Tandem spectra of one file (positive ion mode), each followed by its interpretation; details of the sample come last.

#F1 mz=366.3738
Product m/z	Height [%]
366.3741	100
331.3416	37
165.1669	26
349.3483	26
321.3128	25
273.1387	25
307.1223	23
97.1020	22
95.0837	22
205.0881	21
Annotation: Best ion formula, uncertain: C24H48NO+. This scan alone may not settle the call. It comes off at 9.0 min.

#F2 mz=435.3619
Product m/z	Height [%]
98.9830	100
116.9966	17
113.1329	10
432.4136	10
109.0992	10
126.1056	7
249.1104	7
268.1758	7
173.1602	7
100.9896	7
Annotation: Best ion formula, uncertain: C24H52O4P+. Estimated probability 0.79. It comes off at 9.0 min.
Fragment ions: 113.1329 = C8H17+ | 98.9830 = H4O4P+
Ranked candidates for C24H51O4P [M+H]+: Tris(2-ethylhexyl)phosphate, CCCCC(CC)COP(=O)(OCC(CC)CCCC)OCC(CC)CCCC: 0.34 | other: 0.66

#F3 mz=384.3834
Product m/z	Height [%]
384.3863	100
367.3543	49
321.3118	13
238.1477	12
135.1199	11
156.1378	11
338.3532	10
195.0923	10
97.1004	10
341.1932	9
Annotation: Ion formula C24H50NO2+; adduct and structure open. It comes off at 9.0 min.

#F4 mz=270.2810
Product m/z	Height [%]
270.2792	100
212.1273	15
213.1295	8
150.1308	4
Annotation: Best ion formula, uncertain: C17H36NO+. This scan alone may not settle the call. It comes off at 9.0 min.

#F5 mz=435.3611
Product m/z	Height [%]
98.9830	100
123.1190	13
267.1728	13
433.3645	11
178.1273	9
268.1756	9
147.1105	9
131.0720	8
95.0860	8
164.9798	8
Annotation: Ion C24H52O4P+, likely [M+H]+ of C24H51O4P; structure open. Class: Organic phosphoric acids and derivatives. Estimated probability 0.76. It comes off at 9.0 min.
Fragment ions: 267.1728 = C12H28O4P+ | 98.9830 = H4O4P+ | 95.0860 = C7H11+
Ranked candidates for C24H51O4P [M+H]+: Tris(2-ethylhexyl)phosphate, CCCCC(CC)COP(=O)(OCC(CC)CCCC)OCC(CC)CCCC: 0.34 | didodecyl hydrogen phosphate, CCCCCCCCCCCCOP(=O)(O)OCCCCCCCCCCCC: 0.03 | other: 0.63

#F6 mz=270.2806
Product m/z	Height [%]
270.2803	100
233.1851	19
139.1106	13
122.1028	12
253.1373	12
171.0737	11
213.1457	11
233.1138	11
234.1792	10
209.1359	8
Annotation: Best ion formula, uncertain: C17H36NO+. This scan alone may not settle the call. It comes off at 9.0 min.

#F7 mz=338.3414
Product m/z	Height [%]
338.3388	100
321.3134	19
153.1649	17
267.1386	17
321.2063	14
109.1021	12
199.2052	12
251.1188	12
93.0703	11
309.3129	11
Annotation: Ion formula C22H44NO+; adduct and structure open. It comes off at 9.1 min.

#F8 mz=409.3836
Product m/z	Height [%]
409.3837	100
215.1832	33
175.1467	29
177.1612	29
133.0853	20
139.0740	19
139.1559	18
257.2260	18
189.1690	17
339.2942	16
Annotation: Ion formula C30H49+; adduct and structure open. This scan alone may not settle the call. Much of the strong signal is not assigned to this ion. It comes off at 9.2 min.

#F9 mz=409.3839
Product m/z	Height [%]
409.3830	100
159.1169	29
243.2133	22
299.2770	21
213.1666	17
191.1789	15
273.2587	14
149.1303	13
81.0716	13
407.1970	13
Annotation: Ion formula C30H49+; adduct and structure open. This scan alone may not settle the call. It comes off at 9.2 min.

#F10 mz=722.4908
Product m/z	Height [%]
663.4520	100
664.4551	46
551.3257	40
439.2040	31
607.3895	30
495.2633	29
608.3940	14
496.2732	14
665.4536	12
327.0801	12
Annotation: Best ion formula, uncertain: C44H69NO5P+. Estimated probability 0.58. It comes off at 9.2 min.
Fragment ions: 663.4520 = C42H64O4P+ (C2H5NO lost) | 607.3895 = C38H56O4P+ | 551.3257 = C34H48O4P+ | 495.2633 = C30H40O4P+ | 439.2040 = C26H32O4P+

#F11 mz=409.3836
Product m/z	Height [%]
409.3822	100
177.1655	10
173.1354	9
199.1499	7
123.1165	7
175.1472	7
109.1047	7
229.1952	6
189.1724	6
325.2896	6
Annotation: Best ion formula, uncertain: C30H49+. This scan alone may not settle the call. It comes off at 9.2 min.

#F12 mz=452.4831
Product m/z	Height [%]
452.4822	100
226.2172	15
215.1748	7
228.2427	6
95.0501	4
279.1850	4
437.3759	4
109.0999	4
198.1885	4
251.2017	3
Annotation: Best ion formula, uncertain: C30H62NO+. This scan alone may not settle the call. It comes off at 9.2 min.

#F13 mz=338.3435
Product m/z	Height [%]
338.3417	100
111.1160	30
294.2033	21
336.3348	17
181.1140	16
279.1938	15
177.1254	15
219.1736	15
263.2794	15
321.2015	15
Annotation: Best ion formula, uncertain: C22H44NO+. This scan alone may not settle the call. Much of the strong signal is not assigned to this ion. It comes off at 9.3 min.

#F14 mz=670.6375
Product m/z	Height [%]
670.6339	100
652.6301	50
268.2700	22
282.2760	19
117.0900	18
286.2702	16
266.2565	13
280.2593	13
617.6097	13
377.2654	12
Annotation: Best ion formula, uncertain: C41H84NO5+. This scan alone may not settle the call. It comes off at 9.4 min.

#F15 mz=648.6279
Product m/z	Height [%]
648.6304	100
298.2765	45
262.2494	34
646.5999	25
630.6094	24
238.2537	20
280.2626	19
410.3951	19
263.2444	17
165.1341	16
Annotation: Best ion formula, uncertain: C42H82NO3+. It comes off at 9.4 min.

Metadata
Sample origin: Homo sapiens
MS platform: maXis
Preparation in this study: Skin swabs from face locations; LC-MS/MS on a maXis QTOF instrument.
Time: day 1, 0 hours after first use
Material: facial skin swab
Treatment: Colgate facial cleanser
Dataset: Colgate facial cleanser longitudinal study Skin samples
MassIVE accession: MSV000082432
